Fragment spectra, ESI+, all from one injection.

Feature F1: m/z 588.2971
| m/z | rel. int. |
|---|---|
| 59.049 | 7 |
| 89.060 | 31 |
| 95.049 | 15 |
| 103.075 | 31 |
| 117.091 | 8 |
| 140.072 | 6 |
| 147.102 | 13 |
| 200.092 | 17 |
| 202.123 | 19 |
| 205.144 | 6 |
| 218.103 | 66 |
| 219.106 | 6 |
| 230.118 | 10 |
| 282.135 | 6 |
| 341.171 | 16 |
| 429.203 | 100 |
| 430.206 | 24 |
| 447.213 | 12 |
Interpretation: Low-mass fragments fit 140.072 C7H10NO2+, 89.060 C4H9O2+, 59.049 C3H7O+. RT 26.9 min.

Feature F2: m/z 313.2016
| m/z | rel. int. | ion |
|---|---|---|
| 69.070 | 1 | C5H9+ |
| 85.065 | 1 | C5H9O+ |
| 86.060 | 1 |  |
| 86.096 | 1 |  |
| 93.069 | 1 | C7H9+ |
| 98.060 | 1 |  |
| 107.086 | 1 |  |
| 113.096 | 1 |  |
| 124.038 | 1 |  |
| 135.117 | 1 | C10H15+ |
| 152.107 | 3 |  |
| 198.113 | 1 |  |
| 198.150 | 1 |  |
| 202.109 | 1 |  |
| 237.150 | 1 |  |
| 271.152 | 16 | C12H24NaO5+ (loss of C3H6) |
| 272.157 | 3 |  |
| 313.199 | 100 | C15H30NaO5+ precursor |
Interpretation: C15H30NaO5+; most likely C15H30O5 as [M+Na]+. No structure assigned. This ion alone may not settle the call. RT 27.0 min.

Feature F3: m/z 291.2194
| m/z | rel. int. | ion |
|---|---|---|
| 57.033 | 19 | C3H5O+ |
| 59.049 | 13 | C3H7O+ |
| 69.069 | 10 | C5H9+ |
| 81.070 | 12 | C6H9+ |
| 88.076 | 12 |  |
| 95.085 | 13 | C7H11+ |
| 99.080 | 10 | C6H11O+ |
| 101.060 | 100 | C5H9O2+ |
| 109.102 | 10 | C8H13+ |
| 115.962 | 9 |  |
| 135.119 | 8 |  |
| 136.008 | 9 |  |
| 153.128 | 29 | C10H17O+ |
| 213.149 | 52 | C12H21O3+ (loss of C3H10O2) |
| 214.152 | 12 |  |
| 218.120 | 9 |  |
| 288.292 | 15 |  |
| 289.294 | 25 |  |
Interpretation: C15H31O5+; most likely C15H30O5 as [M+H]+. No structure assigned. RT 27.0 min.

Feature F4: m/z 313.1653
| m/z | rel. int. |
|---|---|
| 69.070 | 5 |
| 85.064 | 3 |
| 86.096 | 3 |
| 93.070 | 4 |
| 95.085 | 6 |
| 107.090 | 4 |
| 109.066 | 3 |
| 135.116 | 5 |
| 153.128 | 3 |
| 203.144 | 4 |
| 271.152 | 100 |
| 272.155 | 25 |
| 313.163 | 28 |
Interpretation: Formula candidates: C20H25OS+ (75% of fragment height); C16H25O6+ (75% of fragment height). Mass differences fit C2H2O to 271.152. Low-mass fragments fit 135.116 C10H15+, 69.070 C5H9+. RT 27.0 min.

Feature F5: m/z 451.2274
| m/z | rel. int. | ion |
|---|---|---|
| 186.092 | 2 |  |
| 192.066 | 5 | C10H10NO3+ |
| 200.107 | 2 |  |
| 204.102 | 2 |  |
| 218.118 | 3 |  |
| 242.118 | 9 | C15H16NO2+ |
| 260.129 | 100 | C15H18NO3+ |
| 261.132 | 17 |  |
| 448.297 | 3 |  |
Interpretation: C26H31N2O5+; most likely C26H30N2O5 as [M+H]+. No structure assigned. RT 27.1 min.

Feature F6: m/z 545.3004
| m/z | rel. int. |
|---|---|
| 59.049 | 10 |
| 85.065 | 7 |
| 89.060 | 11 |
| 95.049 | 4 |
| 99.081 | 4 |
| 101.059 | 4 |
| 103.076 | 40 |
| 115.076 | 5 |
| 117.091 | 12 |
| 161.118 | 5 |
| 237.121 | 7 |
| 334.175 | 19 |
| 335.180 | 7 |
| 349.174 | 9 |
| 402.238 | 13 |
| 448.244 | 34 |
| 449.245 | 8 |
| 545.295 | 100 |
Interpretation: Low-mass fragments fit 161.118 C8H17O3+, 89.060 C4H9O2+, 59.049 C3H7O+. RT 27.3 min.

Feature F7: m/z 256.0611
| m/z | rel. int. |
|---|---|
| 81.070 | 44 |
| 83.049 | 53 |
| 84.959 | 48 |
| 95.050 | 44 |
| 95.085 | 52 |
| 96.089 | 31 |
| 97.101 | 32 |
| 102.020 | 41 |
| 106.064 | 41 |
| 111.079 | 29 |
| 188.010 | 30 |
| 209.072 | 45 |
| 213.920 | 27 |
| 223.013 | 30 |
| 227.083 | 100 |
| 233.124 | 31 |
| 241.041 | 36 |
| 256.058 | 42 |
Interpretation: Composition C12H11NNaO4+; not identified further. This ion alone may not settle the call. Some main peaks are unassigned, so the spectrum may be mixed. RT 27.3 min.

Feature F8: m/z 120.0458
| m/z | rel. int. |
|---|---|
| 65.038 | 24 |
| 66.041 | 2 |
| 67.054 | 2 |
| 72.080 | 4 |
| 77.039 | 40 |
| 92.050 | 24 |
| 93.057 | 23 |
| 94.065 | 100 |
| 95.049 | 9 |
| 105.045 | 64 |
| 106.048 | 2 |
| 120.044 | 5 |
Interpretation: C7H6NO+; most likely C7H5NO as [M+H]+. No structure assigned. Some main peaks are unassigned, so the spectrum may be mixed. RT 27.3 min.

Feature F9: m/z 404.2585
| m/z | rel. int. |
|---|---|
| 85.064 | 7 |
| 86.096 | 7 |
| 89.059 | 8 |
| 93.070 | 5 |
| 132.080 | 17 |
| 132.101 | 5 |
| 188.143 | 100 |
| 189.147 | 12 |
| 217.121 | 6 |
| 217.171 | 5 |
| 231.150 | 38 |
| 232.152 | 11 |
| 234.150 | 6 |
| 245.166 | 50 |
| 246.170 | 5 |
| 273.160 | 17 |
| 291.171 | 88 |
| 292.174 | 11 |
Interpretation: Formula candidates: C22H34N3O4+ (91% of fragment height). Low-mass fragments fit 132.080 C9H10N+, 89.059 C4H9O2+, 86.096 C5H12N+. RT 27.4 min.

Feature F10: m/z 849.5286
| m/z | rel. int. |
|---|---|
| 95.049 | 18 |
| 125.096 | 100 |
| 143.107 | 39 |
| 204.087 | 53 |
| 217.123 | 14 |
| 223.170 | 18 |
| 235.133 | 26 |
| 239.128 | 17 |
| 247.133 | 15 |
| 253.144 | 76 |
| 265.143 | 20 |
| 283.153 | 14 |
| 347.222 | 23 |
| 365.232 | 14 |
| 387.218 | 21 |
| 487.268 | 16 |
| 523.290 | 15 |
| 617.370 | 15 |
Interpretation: Unknown. RT 27.5 min.

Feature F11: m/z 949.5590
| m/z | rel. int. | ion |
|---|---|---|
| 95.049 | 3 | C6H7O+ |
| 283.152 | 1 |  |
| 931.540 | 2 | C51H79O15+ (loss of H2O) |
| 932.540 | 1 |  |
| 947.544 | 1 |  |
| 949.551 | 100 |  |
Interpretation: Ion formula probably C51H81O16+. RT 27.5 min.

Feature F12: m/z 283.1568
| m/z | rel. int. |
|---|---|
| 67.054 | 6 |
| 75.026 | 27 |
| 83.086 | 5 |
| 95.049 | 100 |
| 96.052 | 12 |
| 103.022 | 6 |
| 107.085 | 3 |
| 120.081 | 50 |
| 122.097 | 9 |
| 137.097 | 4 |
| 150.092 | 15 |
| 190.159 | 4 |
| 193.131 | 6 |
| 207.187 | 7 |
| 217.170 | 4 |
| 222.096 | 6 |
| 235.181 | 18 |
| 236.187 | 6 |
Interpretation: Low-mass fragments fit 150.092 C9H12NO+, 122.097 C8H12N+, 120.081 C8H10N+, 67.054 C5H7+. RT 27.6 min.

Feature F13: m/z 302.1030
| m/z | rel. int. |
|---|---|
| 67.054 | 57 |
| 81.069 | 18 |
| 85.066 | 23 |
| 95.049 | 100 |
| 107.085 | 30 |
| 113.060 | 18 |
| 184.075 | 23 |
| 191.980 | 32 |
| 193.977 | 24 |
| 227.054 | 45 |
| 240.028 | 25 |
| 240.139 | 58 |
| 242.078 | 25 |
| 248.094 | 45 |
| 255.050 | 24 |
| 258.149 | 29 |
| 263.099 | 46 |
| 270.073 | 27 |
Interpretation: Mass differences fit C2H4O2 to 242.078. Low-mass fragments fit 107.085 C8H11+, 85.066 C5H9O+, 67.054 C5H7+. RT 27.6 min.

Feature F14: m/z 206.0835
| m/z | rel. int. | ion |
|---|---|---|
| 70.980 | 2 |  |
| 87.044 | 6 | C4H7O2+ |
| 91.054 | 4 |  |
| 118.065 | 3 |  |
| 130.066 | 2 |  |
| 131.073 | 3 |  |
| 132.045 | 3 |  |
| 146.060 | 15 | C9H8NO+ (loss of C2H4O2) |
| 147.068 | 13 | C9H9NO+• |
| 159.032 | 19 | C9H5NO2+• |
| 174.055 | 100 | C10H8NO2+ (loss of CH4O) |
| 175.058 | 13 |  |
| 191.058 | 2 |  |
| 192.066 | 9 | C10H10NO3+ (loss of CH2) |
Interpretation: C11H12NO3+; most likely C11H11NO3 as [M+H]+. No structure assigned. RT 27.7 min.

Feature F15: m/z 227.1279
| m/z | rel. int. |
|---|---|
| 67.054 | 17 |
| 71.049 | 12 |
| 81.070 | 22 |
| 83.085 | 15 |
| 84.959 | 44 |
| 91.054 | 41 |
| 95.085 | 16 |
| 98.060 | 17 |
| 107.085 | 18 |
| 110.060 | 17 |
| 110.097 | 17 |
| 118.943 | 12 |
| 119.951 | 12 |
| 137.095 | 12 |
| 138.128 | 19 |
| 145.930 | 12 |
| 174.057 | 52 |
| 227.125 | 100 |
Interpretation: Low-mass fragments fit 110.097 C7H12N+, 95.085 C7H11+, 91.054 C7H7+, 83.085 C6H11+, 81.070 C6H9+, 67.054 C5H7+. RT 27.8 min.

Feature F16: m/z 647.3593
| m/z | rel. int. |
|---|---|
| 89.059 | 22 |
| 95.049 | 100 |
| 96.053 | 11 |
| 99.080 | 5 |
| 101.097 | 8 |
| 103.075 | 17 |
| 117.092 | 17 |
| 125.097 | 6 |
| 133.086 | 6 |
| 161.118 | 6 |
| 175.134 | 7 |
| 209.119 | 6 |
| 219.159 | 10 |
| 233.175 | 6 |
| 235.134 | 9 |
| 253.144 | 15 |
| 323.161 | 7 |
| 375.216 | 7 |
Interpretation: Formula candidates: C32H56O11P+ (95% of fragment height). Low-mass fragments fit 161.118 C8H17O3+, 133.086 C6H13O3+, 125.097 C8H13O+, 117.092 C6H13O2+, 101.097 C6H13O+, 89.059 C4H9O2+. RT 27.9 min.

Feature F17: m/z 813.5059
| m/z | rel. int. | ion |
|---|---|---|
| 95.049 | 48 | C6H7O+ |
| 125.097 | 89 | C8H13O+ |
| 143.108 | 24 | C8H15O2+ |
| 191.109 | 23 |  |
| 223.170 | 25 | C14H23O2+ |
| 235.132 | 67 | C14H19O3+ |
| 239.129 | 22 | C13H19O4+ |
| 247.133 | 26 | C15H19O3+ |
| 249.149 | 20 | C15H21O3+ |
| 251.128 | 28 | C14H19O4+ |
| 253.144 | 100 | C14H21O4+ |
| 347.221 | 22 | C21H31O4+ |
| 369.206 | 39 | C23H29O4+ |
| 387.217 | 19 | C23H31O5+ |
| 405.228 | 46 | C23H33O6+ |
| 423.236 | 35 | C23H35O7+ |
| 487.267 | 20 |  |
| 523.292 | 23 | C28H43O9+ |
Interpretation: C43H73O14+; most likely C43H72O14 as [M+H]+. No structure assigned. RT 28.0 min.

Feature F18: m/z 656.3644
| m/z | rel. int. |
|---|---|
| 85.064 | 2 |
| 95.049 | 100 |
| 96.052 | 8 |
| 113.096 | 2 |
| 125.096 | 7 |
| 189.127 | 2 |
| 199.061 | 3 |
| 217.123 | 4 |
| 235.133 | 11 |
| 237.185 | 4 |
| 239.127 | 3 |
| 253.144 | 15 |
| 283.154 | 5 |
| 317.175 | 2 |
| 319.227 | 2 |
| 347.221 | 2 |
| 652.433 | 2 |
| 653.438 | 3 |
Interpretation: Formula candidates: C33H55NO10P+ (87% of fragment height); C40H50NO7+ (87% of fragment height). RT 28.1 min.

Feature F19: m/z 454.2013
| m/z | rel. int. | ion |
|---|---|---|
| 292.145 | 1 |  |
| 304.144 | 9 | C19H18N3O+ |
| 305.116 | 4 |  |
| 305.147 | 2 |  |
| 319.133 | 2 |  |
| 320.140 | 71 | C19H18N3O2+ |
| 321.143 | 14 |  |
| 322.147 | 2 |  |
| 333.147 | 2 |  |
| 362.151 | 7 | C21H20N3O3+ (loss of C3H8O3) |
| 388.165 | 1 |  |
| 392.163 | 2 |  |
| 418.176 | 4 | C24H24N3O4+ (loss of 2 H2O) |
| 436.187 | 25 | C24H26N3O5+ (loss of H2O) |
| 437.191 | 7 |  |
| 454.198 | 100 | C24H28N3O6+ precursor |
Interpretation: C24H28N3O6+; most likely C24H27N3O6 as [M+H]+. No structure assigned. RT 28.1 min.

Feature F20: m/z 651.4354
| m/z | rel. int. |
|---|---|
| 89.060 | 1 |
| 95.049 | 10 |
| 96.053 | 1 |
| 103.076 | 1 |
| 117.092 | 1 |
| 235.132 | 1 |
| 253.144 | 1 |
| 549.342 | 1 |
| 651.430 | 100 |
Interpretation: Low-mass fragments fit 117.092 C6H13O2+, 89.060 C4H9O2+. RT 28.2 min.

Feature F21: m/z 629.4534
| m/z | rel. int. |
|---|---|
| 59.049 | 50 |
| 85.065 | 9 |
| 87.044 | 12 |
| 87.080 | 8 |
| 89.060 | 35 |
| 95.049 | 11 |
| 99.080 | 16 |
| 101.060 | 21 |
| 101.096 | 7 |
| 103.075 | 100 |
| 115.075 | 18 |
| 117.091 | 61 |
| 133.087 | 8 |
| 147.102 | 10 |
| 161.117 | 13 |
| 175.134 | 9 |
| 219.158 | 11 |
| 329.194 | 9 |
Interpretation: Formula candidates: C32H61N4O8+ (97% of fragment height). Low-mass fragments fit 147.102 C7H15O3+, 133.087 C6H13O3+, 89.060 C4H9O2+, 87.044 C4H7O2+, 59.049 C3H7O+. RT 28.2 min.

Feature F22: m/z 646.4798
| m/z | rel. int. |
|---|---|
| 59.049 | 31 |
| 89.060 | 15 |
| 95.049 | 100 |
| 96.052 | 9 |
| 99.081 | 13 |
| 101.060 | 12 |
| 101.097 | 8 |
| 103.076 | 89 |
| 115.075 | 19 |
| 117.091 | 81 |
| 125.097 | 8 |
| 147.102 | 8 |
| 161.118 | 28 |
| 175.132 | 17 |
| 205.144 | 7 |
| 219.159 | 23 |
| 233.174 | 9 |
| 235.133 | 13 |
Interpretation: Low-mass fragments fit 147.102 C7H15O3+, 125.097 C8H13O+, 89.060 C4H9O2+, 59.049 C3H7O+. RT 28.2 min.

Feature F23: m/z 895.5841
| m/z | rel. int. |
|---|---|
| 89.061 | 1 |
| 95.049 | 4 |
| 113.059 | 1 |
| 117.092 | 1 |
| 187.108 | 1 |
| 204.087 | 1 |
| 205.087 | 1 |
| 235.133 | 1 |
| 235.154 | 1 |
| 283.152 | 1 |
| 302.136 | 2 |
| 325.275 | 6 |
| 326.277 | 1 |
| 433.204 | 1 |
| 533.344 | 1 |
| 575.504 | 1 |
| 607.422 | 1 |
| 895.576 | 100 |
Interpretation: Low-mass fragments fit 117.092 C6H13O2+, 89.061 C4H9O2+. RT 28.4 min.

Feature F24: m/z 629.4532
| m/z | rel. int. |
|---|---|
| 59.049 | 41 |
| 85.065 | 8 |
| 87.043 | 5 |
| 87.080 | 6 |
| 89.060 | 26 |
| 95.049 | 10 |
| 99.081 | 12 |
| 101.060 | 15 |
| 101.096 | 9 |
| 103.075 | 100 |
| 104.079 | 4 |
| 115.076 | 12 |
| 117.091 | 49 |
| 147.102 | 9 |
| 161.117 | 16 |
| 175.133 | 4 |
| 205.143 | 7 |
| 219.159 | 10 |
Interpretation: Low-mass fragments fit 147.102 C7H15O3+, 89.060 C4H9O2+, 87.043 C4H7O2+, 59.049 C3H7O+. RT 28.5 min.

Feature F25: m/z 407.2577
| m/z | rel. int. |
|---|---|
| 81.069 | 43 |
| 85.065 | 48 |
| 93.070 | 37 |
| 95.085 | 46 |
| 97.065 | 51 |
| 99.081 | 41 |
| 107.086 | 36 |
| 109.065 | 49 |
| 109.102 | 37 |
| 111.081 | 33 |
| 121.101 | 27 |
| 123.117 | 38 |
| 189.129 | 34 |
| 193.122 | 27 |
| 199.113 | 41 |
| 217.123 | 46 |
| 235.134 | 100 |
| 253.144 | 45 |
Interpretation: Formula candidates: C22H35N2O5+ (100% of fragment height). Low-mass fragments fit 123.117 C9H15+, 121.101 C9H13+, 109.102 C8H13+, 107.086 C8H11+, 95.085 C7H11+, 93.070 C7H9+, 81.069 C6H9+. RT 28.6 min.

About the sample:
Source: Nocardia
Mass spectrometer: maXis
Preparation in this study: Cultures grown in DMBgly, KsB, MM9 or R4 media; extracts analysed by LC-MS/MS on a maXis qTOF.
Strain: IFM0406
Medium: MM9
Study: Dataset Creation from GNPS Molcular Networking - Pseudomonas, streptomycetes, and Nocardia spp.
